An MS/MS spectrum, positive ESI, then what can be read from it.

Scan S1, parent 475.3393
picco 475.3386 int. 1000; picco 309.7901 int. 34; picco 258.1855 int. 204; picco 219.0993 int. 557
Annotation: Ion formula probably C27H48NaO5+. Elutes at 8.9 min.
Peak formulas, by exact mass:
- 219.0993 C11H16NaO3+
- 475.3386 C27H48NaO5+ precursor

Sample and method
Source given for the study: environmental samples
Acquired on: Q Exactive
Study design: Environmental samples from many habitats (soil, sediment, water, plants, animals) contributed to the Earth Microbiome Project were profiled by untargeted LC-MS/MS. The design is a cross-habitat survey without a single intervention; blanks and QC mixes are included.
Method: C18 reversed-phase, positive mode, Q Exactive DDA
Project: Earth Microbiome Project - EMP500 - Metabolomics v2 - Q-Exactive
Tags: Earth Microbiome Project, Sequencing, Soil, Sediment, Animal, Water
